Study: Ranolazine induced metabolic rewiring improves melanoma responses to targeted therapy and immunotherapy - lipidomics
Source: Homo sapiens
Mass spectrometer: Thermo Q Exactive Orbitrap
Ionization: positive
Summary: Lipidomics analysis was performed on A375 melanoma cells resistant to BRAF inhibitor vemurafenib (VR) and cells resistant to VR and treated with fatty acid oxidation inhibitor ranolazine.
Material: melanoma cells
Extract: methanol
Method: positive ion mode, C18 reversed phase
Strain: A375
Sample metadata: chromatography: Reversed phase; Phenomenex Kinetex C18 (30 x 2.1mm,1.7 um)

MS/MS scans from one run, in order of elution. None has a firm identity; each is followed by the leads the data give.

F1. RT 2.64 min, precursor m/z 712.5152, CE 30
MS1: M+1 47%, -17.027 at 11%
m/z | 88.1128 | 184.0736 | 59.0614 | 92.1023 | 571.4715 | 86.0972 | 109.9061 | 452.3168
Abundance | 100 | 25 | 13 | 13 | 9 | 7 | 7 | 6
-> Fragments with one fitting formula: 88.1128 C5H14N+, 86.0972 C5H12N+, 59.0614 C2H7N2+.

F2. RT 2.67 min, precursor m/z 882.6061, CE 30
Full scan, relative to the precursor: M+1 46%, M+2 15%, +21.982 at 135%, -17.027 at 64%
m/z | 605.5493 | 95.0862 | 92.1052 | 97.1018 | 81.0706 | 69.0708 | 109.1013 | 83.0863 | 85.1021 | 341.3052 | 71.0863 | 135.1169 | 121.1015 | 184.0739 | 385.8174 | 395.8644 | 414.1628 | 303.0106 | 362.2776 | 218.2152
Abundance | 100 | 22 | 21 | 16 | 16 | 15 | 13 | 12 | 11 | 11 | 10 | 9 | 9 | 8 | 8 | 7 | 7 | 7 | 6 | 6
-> Best ion formula, uncertain: C45H89NO13P+.

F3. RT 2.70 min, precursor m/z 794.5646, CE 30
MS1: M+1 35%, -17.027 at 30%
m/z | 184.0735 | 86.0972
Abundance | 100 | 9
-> Best ion formula, uncertain: C45H79NO8P+.

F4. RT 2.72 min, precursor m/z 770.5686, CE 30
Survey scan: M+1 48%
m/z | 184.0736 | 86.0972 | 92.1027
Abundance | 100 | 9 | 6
ann | C5H15NO4P+ | C5H12N+ | -
-> Best ion formula, uncertain: C43H81NO8P+.

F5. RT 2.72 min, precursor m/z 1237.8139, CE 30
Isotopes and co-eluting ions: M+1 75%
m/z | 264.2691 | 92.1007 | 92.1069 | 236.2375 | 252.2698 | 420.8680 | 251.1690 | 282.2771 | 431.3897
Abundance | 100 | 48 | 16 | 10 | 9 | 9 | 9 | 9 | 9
ann | C18H34N+ | - | - | - | C17H34N+ | - | - | - | C29H51O2+
-> [M+H]+ of C63H116N2O21; a weak lead is GM3 d18:1/22:0, CCCCCCCCCCCCCC=CC(O)C(COC1OC(CO)C(OC2OC(CO)C(O)C(OC3(C(=O)O)CC(O)C(NC(C)=O)C(C(O)C(O)CO)O3)C2O)C(O)C1O)NC(=O)CCCCCCCCCCCCCCCCCCCCC or something close to it.
Candidates for C63H116N2O21 [M+H]+, with the chance of each: GM3 d18:1/22:0, CCCCCCCCCCCCCC=CC(O)C(COC1OC(CO)C(OC2OC(CO)C(O)C(OC3(C(=O)O)CC(O)C(NC(C)=O)C(C(O)C(O)CO)O3)C2O)C(O)C1O)NC(=O)CCCCCCCCCCCCCCCCCCCCC 21% | GM3 d20:1/20:0, CCCCCCCCCCCCCCCC=CC(O)C(COC1OC(CO)C(OC2OC(CO)C(O)C(OC3(C(=O)O)CC(O)C(NC(C)=O)C(C(O)C(O)CO)O3)C2O)C(O)C1O)NC(=O)CCCCCCCCCCCCCCCCCCC 5% | none of these 74%

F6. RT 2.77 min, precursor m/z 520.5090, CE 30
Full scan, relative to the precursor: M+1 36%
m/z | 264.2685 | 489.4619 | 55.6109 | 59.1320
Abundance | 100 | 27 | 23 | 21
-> Best ion formula, uncertain: C34H66NO2+. Another ion of the same compound would help confirm this.

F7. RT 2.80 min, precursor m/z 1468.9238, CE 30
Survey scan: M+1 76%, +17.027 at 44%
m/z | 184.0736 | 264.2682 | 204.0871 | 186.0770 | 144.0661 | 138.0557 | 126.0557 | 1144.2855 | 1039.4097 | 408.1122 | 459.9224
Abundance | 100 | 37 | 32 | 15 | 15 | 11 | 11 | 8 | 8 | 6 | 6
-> Fragments with one fitting formula: 144.0661 C6H10NO3+, 138.0557 C7H8NO2+, 126.0557 C6H8NO2+.

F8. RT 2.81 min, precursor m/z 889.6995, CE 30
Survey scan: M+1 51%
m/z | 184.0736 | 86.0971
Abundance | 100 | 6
ann | C5H15NO4P+ | C5H12N+
-> Tentatively the lipid PS O-43:2 (C49H94NO9P, [M+NH4]+). This scan alone may not settle the call.

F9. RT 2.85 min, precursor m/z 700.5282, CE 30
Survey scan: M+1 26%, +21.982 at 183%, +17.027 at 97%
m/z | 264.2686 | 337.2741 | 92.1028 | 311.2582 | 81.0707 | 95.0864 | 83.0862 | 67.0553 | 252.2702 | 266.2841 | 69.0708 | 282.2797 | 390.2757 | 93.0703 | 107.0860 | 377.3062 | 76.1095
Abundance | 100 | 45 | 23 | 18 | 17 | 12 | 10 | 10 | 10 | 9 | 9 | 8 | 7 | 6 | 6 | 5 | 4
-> Composition C39H75NO7P+; not identified further.

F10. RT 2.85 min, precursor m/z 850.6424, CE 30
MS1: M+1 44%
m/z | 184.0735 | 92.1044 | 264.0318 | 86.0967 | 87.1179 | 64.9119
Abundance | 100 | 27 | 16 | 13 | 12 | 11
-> Fragments with one fitting formula: 87.1179 C6H15+, 86.0967 C5H12N+.

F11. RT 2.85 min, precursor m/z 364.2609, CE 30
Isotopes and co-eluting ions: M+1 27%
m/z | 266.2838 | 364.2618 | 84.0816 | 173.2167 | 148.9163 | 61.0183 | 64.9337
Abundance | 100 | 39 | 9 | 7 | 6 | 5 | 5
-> Best ion formula, uncertain: C18H39NO4P+.

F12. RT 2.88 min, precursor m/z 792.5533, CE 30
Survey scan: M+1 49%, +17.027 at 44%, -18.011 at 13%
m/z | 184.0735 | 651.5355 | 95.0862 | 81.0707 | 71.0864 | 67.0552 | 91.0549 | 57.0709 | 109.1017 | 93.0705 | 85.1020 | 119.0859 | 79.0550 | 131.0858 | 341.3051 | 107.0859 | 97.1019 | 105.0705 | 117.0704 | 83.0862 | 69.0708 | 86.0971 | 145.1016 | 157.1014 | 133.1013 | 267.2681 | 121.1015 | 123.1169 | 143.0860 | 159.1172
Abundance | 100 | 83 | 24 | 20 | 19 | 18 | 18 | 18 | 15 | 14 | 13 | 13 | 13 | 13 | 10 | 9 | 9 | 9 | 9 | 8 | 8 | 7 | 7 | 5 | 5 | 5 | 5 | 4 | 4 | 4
ann | C5H15NO4P+ | - | C7H11+ | C6H9+ | C5H11+ | C5H7+ | C7H7+ | C4H9+ | C8H13+ | C7H9+ | C6H13+ | C9H11+ | C6H7+ | C10H11+ | - | C8H11+ | C7H13+ | C8H9+ | C9H9+ | C6H11+ | C5H9+ | C5H12N+ | C11H13+ | C12H13+ | C10H13+ | - | C9H13+ | C9H15+ | C11H11+ | C12H15+
-> Best ion formula, uncertain: C45H79NO8P+.

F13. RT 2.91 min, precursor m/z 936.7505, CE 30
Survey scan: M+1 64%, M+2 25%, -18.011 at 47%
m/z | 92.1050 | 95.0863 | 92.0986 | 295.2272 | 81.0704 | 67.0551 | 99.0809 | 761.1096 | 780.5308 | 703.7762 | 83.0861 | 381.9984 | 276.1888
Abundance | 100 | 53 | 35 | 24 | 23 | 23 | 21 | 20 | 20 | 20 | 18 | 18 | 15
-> Fragments with one fitting formula: 99.0809 C6H11O+, 95.0863 C7H11+, 83.0861 C6H11+, 81.0704 C6H9+, 67.0551 C5H7+.

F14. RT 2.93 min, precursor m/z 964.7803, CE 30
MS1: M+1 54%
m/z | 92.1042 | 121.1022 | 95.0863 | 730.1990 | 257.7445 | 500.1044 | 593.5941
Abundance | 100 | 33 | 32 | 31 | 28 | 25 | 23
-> Fragments with one fitting formula: 121.1022 C9H13+, 95.0863 C7H11+.

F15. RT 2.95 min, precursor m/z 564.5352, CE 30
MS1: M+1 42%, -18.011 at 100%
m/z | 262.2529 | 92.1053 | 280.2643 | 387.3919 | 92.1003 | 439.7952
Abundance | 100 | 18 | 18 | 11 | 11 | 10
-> Composition C36H70NO3+; not identified further.

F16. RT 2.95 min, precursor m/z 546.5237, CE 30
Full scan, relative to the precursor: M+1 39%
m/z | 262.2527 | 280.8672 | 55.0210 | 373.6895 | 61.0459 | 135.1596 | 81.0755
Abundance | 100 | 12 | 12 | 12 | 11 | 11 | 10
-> Best ion formula, uncertain: C36H68NO2+. This scan alone may not settle the call.
